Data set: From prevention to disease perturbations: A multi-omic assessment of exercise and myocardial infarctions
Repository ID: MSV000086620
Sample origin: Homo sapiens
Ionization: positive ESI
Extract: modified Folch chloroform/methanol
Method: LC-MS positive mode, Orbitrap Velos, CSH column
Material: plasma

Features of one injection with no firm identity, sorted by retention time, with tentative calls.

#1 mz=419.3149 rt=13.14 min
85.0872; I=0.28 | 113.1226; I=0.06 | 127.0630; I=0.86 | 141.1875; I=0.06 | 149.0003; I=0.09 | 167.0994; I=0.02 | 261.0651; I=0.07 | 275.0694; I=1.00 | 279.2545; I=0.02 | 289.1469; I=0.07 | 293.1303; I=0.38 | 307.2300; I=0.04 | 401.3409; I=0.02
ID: Best ion formula, uncertain: C26H43O4+. This scan alone may not settle the call. Some main peaks are unassigned, so the spectrum may be mixed.

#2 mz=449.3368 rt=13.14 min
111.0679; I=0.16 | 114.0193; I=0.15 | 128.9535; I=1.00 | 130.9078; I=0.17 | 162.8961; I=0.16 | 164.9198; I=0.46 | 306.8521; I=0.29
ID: The ion is C26H45N2O4+. This scan alone may not settle the call.

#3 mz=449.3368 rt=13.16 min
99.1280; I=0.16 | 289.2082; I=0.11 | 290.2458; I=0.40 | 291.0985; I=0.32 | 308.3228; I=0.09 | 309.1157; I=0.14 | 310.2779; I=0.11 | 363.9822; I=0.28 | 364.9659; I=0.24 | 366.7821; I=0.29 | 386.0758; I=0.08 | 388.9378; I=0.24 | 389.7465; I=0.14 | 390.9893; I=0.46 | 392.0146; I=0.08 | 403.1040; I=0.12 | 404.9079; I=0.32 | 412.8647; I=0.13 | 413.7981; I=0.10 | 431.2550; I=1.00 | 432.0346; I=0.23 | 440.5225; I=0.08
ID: Best ion formula, uncertain: C26H45N2O4+. This scan alone may not settle the call. Some main peaks are unassigned, so the spectrum may be mixed.

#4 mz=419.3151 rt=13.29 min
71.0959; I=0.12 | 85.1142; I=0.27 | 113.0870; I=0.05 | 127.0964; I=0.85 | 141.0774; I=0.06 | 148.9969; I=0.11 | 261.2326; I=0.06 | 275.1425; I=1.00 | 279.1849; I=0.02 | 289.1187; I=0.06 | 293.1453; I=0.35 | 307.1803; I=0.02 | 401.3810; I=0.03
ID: Best ion formula, uncertain: C26H43O4+. This scan alone may not settle the call. Some main peaks are unassigned, so the spectrum may be mixed.

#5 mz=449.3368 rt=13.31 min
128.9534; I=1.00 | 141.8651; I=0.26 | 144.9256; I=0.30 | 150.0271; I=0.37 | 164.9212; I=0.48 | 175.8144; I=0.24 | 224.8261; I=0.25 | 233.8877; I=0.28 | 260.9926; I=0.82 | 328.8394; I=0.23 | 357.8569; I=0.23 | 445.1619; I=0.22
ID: Best ion formula, uncertain: C26H45N2O4+. This scan alone may not settle the call.

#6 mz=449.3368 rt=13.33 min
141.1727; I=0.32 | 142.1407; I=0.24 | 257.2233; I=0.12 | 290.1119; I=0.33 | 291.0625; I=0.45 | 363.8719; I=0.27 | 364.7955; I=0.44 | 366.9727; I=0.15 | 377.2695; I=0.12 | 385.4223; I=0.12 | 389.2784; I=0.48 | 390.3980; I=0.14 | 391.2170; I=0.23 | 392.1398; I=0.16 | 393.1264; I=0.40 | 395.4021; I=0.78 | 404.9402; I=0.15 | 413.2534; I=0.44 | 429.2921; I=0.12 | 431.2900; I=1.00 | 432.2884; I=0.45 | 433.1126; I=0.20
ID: Best ion formula, uncertain: C26H45N2O4+. This scan alone may not settle the call. Some main peaks are unassigned, so the spectrum may be mixed.

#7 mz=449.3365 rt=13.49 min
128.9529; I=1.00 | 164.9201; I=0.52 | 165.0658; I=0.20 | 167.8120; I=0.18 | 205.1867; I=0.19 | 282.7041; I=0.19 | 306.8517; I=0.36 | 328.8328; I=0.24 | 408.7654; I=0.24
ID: Best ion formula, uncertain: C26H45N2O4+. This scan alone may not settle the call.

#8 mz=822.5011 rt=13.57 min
270.1339; I=0.03 | 325.1329; I=0.07 [C22H17N2O+] | 368.1335; I=0.27 [C18H21N2NaO5+•] | 370.1075; I=0.03 | 382.1218; I=0.10 [C28H16NO+] | 386.1809; I=0.16 [C19H27N2NaO5+•] | 548.2599; I=0.03 | 586.3372; I=1.00 [C34H47N2NaO5+•] | 588.3950; I=0.05 [C40H50N3O+] | 601.4598; I=0.03 | 603.7333; I=0.02 | 604.3565; I=0.46 | 765.5323; I=0.06 | 766.4838; I=0.34
ID: Likely formula C48H69N3O7 ([M+Na]+, ion C48H69N3NaO7+). This scan alone may not settle the call. (p = 0.83).
Candidates for C48H69N3O7 [M+Na]+, with the chance of each: CC(C)(C)c1cc(Cn2c(=O)n(Cc3cc(C(C)(C)C)c(O)c(C(C)(C)C)c3)c(=O)n(Cc3cc(C(C)(C)C)c(O)c(C(C)(C)CO)c3)c2=O)cc(C(C)(C)C)c1O (in silico): 0.05; CC(C)(C)c1cc(Cn2c(=O)n(Cc3cc(C(C)(C)C)c(O)c(C(C)(C)C)c3)c(=O)n(C(O)c3cc(C(C)(C)C)c(O)c(C(C)(C)C)c3)c2=O)cc(C(C)(C)C)c1O (in silico): 0.03; CC(C)(C)c1cc(Cn2c(=O)n(Cc3cc(C(C)(C)C)c(O)c(C(C)(C)C)c3)c(=O)n(Cc3cc(C(C)(C)C)c(O)c(C(C)(C)C)c3O)c2=O)cc(C(C)(C)C)c1O (in silico): 0.03; something else: 0.89

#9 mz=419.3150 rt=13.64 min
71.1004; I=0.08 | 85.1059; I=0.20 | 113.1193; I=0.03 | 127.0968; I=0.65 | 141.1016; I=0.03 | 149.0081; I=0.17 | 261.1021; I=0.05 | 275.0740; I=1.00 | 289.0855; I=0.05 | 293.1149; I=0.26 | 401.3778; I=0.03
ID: The ion is C26H43O4+. This scan alone may not settle the call. Some main peaks are unassigned, so the spectrum may be mixed.

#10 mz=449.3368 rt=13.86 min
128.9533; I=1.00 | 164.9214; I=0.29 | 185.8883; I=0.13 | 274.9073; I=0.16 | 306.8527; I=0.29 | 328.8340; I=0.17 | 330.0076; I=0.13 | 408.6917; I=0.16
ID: Best ion formula, uncertain: C26H45N2O4+. This scan alone may not settle the call.

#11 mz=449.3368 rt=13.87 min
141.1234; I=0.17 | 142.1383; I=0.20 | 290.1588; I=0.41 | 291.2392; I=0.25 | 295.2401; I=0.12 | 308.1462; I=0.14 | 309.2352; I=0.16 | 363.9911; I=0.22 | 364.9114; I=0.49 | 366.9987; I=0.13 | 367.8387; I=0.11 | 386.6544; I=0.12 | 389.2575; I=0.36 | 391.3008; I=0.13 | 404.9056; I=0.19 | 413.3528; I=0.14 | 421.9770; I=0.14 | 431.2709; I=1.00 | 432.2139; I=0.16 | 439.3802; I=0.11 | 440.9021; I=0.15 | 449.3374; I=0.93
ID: Best ion formula, uncertain: C26H45N2O4+. This scan alone may not settle the call. Some main peaks are unassigned, so the spectrum may be mixed.

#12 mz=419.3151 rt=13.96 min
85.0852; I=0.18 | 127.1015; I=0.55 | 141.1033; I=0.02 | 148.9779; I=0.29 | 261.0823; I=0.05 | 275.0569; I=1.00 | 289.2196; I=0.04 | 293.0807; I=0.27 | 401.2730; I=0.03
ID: The ion is C26H43O4+. This scan alone may not settle the call. Some main peaks are unassigned, so the spectrum may be mixed.

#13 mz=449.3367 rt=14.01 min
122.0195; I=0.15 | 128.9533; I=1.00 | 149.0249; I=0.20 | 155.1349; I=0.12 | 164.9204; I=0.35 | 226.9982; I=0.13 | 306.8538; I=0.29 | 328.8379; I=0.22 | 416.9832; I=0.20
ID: Best ion formula, uncertain: C26H45N2O4+. This scan alone may not settle the call.

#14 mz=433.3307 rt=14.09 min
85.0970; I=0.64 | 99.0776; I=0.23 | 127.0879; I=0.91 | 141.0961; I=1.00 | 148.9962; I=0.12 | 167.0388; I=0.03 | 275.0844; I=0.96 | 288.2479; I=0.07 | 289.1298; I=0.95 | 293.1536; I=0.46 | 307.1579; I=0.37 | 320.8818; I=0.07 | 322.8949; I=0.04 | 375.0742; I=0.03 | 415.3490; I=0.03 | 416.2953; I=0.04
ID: Best ion formula, uncertain: C27H45O4+. This scan alone may not settle the call. Some main peaks are unassigned, so the spectrum may be mixed.

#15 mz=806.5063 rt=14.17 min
152.0070; I=0.11 [C3H3N3NaO3+] | 219.1748; I=0.08 [C15H23O+] | 220.1781; I=0.01 | 241.1569; I=0.08 | 242.1602; I=0.01 | 370.1742; I=0.36 [C18H25N3NaO4+] | 371.1774; I=0.05 | 588.3417; I=0.22 | 589.3453; I=0.06 | 806.5096; I=1.00 [precursor]
ID: [M+Na]+ of C48H69N3O6; a weak lead is CC(C)Cc1cc(Cn2c(=O)n(Cc3cc(CC(C)C)c(O)c(C(C)(C)C)c3)c(=O)n(Cc3cc(CC(C)C)c(O)c(C(C)(C)C)c3)c2=O)cc(C(C)(C)C)c1O or something close to it. Likely class: Benzene and substituted derivatives. (p = 0.50).
Candidates for C48H69N3O6 [M+Na]+, with the chance of each: Irganox 3114, CC(C)(C)c1cc(Cn2c(=O)n(Cc3cc(C(C)(C)C)c(O)c(C(C)(C)C)c3)c(=O)n(Cc3cc(C(C)(C)C)c(O)c(C(C)(C)C)c3)c2=O)cc(C(C)(C)C)c1O: 0.30; CC(C)Cc1cc(Cn2c(=O)n(Cc3cc(CC(C)C)c(O)c(C(C)(C)C)c3)c(=O)n(Cc3cc(CC(C)C)c(O)c(C(C)(C)C)c3)c2=O)cc(C(C)(C)C)c1O: 0.03; something else: 0.67

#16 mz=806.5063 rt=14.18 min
241.2251; I=0.08 | 370.2067; I=0.50 | 588.3849; I=1.00 [C41H50NO2+] | 589.2070; I=0.03
ID: Likely formula C48H69N3O6 ([M+Na]+, ion C48H69N3NaO6+). Likely class: Benzene and substituted derivatives. This scan alone may not settle the call. (p = 0.75).
Candidates for C48H69N3O6 [M+Na]+, with the chance of each: Irganox 3114, CC(C)(C)c1cc(Cn2c(=O)n(Cc3cc(C(C)(C)C)c(O)c(C(C)(C)C)c3)c(=O)n(Cc3cc(C(C)(C)C)c(O)c(C(C)(C)C)c3)c2=O)cc(C(C)(C)C)c1O: 0.30; something else: 0.70

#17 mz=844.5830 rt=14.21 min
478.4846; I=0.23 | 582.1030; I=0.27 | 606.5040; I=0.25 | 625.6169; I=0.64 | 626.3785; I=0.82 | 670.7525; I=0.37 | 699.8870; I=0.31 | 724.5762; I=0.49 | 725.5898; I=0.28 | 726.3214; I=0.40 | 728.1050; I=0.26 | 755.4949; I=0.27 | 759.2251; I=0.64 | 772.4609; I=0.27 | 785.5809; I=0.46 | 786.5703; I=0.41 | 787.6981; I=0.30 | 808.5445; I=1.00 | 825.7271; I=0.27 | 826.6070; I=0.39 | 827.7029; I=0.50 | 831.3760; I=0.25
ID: Best ion formula, uncertain: C49H83NO8P+. This scan alone may not settle the call.

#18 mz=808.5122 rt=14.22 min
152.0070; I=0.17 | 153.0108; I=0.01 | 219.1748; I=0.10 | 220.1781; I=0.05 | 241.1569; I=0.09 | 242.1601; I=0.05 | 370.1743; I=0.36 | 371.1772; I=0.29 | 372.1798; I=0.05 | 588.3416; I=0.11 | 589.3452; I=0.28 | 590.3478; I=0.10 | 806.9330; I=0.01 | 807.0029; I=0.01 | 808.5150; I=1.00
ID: Best ion formula, uncertain: C48H69N3NaO6+. What was isolated is the M+2 isotope of that ion. (p = 0.57)

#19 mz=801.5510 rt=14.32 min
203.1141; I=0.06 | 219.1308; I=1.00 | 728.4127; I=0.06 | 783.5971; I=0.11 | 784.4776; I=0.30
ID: Best ion formula, uncertain: C48H73N4O6+. This scan alone may not settle the call. Some main peaks are unassigned, so the spectrum may be mixed.

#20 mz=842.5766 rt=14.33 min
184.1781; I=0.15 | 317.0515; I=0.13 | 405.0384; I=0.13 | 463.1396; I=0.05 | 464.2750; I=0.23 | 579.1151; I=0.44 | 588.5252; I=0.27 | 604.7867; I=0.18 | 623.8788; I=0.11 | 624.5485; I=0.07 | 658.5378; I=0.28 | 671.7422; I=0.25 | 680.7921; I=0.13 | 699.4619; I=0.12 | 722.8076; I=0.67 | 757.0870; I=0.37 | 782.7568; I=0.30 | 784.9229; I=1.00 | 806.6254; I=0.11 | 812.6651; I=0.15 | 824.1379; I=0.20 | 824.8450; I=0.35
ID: Best ion formula, uncertain: C50H76N5O6+. Another ion of the same compound would help confirm this. Some main peaks are unassigned, so the spectrum may be mixed.

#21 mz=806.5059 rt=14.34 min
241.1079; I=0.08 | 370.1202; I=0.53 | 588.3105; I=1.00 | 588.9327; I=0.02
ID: Best ion formula, uncertain: C48H69N3NaO6+. This scan alone may not settle the call.

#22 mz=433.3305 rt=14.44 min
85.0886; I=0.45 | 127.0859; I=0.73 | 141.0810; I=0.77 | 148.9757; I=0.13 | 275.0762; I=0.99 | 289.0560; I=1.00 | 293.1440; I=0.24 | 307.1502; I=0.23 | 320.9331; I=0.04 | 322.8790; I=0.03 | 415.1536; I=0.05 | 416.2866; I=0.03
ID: Best ion formula, uncertain: C27H45O4+. This scan alone may not settle the call. Some main peaks are unassigned, so the spectrum may be mixed.
